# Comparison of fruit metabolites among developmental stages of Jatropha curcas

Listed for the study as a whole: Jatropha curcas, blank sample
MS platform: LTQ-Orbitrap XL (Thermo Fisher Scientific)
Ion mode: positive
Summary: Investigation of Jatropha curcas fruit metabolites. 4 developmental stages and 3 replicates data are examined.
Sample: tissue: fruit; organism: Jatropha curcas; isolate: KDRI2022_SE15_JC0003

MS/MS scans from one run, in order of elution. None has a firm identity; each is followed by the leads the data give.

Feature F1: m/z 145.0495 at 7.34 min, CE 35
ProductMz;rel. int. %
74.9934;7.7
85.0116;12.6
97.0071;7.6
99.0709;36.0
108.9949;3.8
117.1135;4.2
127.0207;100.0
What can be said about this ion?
Tentative composition C6H9O4+. Much of the strong signal is not assigned to this ion.

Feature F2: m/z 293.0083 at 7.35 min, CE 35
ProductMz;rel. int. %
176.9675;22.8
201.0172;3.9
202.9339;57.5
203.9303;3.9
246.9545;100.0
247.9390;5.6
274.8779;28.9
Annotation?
Likely inorganic or metal-containing ion. A better scan would help confirm this. (p = 0.78)

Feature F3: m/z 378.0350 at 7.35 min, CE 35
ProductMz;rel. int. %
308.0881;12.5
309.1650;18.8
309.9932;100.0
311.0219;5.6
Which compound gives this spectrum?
Likely inorganic or metal-containing ion. A better scan would help confirm this. (p = 0.78)

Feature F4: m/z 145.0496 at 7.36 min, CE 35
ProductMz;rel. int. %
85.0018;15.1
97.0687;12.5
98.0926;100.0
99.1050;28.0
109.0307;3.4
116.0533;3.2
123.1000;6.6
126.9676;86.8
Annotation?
Tentative composition C6H9O4+. A better scan would help confirm this. Much of the strong signal is not assigned to this ion.

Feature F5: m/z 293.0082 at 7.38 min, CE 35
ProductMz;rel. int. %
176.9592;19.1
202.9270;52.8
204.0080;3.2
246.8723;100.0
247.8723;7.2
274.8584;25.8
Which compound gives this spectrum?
Likely inorganic or metal-containing ion. A better scan would help confirm this. (p = 0.78)

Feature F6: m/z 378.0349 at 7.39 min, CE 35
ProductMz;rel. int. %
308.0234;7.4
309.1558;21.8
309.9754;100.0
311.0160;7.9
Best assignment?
Likely inorganic or metal-containing ion. A better scan would help confirm this. (p = 0.78)

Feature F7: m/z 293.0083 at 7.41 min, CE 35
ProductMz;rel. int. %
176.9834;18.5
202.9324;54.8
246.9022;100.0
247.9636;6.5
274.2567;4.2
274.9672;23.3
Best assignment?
Likely inorganic or metal-containing ion. A better scan would help confirm this. (p = 0.78)

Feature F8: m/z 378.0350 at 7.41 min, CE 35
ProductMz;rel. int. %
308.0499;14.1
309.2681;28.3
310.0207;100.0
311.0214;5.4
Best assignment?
Likely inorganic or metal-containing ion. A better scan would help confirm this. (p = 0.78)

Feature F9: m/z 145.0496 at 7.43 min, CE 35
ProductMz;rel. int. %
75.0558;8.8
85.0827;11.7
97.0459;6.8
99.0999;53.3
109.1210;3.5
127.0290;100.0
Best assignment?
Tentative composition C6H9O4+. A better scan would help confirm this. Much of the strong signal is not assigned to this ion.

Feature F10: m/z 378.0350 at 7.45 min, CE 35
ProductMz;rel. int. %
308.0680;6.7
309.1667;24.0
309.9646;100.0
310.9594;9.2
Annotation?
Likely inorganic or metal-containing ion. (p = 0.80)

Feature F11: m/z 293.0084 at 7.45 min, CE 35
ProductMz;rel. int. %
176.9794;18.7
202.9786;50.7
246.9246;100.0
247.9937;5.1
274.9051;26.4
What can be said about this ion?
Likely inorganic or metal-containing ion. (p = 0.65)

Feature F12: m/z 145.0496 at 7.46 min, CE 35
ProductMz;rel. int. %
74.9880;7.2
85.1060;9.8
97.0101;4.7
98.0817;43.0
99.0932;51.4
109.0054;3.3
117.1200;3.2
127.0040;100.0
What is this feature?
Tentative composition C6H9O4+. A better scan would help confirm this. Much of the strong signal is not assigned to this ion.

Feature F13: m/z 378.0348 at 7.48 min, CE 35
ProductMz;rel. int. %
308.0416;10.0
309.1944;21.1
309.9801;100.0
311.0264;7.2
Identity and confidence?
Likely inorganic or metal-containing ion. A better scan would help confirm this. (p = 0.78)

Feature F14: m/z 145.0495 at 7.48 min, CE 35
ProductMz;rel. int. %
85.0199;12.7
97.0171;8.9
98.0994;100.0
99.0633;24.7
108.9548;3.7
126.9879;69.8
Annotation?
Tentative composition C6H9O4+. A better scan would help confirm this. Much of the strong signal is not assigned to this ion.

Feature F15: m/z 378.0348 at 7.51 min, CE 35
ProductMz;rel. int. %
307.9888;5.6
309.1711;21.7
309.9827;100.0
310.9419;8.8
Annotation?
Likely inorganic or metal-containing ion. (p = 0.80)

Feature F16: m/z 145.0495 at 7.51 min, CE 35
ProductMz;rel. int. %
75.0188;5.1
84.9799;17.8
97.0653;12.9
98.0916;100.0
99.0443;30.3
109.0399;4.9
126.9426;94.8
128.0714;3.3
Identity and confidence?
Tentative composition C6H9O4+. Much of the strong signal is not assigned to this ion.

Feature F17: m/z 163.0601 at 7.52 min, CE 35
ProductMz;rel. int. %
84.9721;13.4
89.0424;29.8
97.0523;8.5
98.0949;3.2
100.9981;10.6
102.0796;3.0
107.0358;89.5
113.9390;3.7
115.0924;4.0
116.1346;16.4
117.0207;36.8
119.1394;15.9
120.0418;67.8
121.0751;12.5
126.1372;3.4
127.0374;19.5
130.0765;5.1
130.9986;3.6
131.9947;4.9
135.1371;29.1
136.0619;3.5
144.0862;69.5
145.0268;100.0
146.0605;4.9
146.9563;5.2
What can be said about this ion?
Tentative composition C6H11O5+. This ion alone may not settle the call. Much of the strong signal is not assigned to this ion.

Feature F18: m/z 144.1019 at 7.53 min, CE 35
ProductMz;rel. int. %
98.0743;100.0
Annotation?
Tentative composition C7H14NO2+. Much of the strong signal is not assigned to this ion.

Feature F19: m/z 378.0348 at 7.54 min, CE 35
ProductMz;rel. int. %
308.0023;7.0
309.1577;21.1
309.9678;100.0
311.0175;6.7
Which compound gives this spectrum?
Likely inorganic or metal-containing ion. A better scan would help confirm this. (p = 0.78)
